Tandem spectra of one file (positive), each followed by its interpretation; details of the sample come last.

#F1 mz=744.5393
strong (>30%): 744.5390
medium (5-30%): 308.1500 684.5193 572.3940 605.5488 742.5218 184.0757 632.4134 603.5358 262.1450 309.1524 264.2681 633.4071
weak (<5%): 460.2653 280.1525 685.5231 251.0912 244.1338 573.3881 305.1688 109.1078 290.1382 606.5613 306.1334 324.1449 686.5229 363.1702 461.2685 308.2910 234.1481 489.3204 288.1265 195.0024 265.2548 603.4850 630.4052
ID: Losses from the precursor: C2H4O2 to 684.5193. It comes off at 9.3 min.

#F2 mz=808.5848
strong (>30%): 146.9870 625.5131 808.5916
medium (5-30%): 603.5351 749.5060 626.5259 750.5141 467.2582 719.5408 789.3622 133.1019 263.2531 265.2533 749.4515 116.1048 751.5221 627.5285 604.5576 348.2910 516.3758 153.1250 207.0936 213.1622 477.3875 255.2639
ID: The ion is C44H84NNaO8P+. Likely class: Glycerophospholipids. Confidence 0.95. It comes off at 11.3 min.
Peak formulas, by exact mass: 808.5916 = C44H84NNaO8P+ precursor; 750.5141 = C40H74NNaO8P+ (loss of C4H10); 467.2582 = C23H41NaO6P+; 153.1250 = C8H18NaO+; 133.1019 = C10H13+

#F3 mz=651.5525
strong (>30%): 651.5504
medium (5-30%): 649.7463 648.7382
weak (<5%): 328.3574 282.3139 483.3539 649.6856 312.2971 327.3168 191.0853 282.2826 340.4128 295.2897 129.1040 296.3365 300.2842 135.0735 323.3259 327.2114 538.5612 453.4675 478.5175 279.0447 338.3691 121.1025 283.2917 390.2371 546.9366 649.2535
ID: Small ions: 129.1040 C6H13N2O+, 121.1025 C9H13+. It comes off at 11.2 min.

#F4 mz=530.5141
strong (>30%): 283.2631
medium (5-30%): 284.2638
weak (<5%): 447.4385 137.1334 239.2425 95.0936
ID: Candidate ion formulas, none certain: C32H68NO4+ 0.46. It comes off at 10.9 min.

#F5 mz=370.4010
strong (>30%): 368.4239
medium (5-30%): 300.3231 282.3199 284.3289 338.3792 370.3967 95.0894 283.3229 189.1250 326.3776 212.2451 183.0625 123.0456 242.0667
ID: Tentative composition C24H52NO+. This scan alone may not settle the call. Much of the strong signal is not assigned to this ion. It comes off at 11.9 min.

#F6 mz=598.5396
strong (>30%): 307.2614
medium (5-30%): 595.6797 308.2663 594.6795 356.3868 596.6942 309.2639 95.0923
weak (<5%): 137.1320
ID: The ion is C36H72NO5+. This scan alone may not settle the call. It comes off at 10.1 min.

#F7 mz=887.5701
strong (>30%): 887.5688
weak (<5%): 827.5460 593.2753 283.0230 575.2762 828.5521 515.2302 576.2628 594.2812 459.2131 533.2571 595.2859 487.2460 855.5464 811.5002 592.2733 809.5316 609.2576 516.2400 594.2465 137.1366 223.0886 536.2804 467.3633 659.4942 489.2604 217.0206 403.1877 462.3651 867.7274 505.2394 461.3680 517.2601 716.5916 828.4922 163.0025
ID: Losses from the precursor: CH4O to 855.5464, C6H6 to 809.5316. It comes off at 10.9 min.

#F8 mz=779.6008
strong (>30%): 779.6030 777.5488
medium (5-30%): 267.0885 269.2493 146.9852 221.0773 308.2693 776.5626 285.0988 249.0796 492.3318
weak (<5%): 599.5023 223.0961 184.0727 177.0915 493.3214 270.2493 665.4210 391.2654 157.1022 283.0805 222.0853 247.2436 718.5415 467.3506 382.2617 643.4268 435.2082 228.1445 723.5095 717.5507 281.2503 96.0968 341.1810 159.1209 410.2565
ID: Tentative composition C43H85N2NaO6P+. This scan alone may not settle the call. Confidence 0.72. It comes off at 9.8 min.
Peak formulas, by exact mass: 779.6030 = C43H85N2NaO6P+ precursor; 493.3214 = C25H47N2NaO4P+; 285.0988 = C10H19N2NaO4P+; 281.2503 = C18H33O2+; 269.2493 = C17H33O2+; 247.2436 = C18H31+; 177.0915 = C11H13O2+; 157.1022 = C12H13+; 146.9852 = C4H4O4P+

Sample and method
Organism or sample type: Trachymyrmex septentrionalis
Instrument: impact
Study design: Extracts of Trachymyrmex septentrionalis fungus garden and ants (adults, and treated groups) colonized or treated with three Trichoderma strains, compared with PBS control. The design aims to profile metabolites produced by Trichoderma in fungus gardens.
This injection: extract: dichloromethane-methanol 2:1; treatment: Trichoderma sp. JKS1879
Dataset: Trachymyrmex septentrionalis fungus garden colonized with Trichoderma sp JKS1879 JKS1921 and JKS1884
Keywords: Fungus garden, Trichoderma
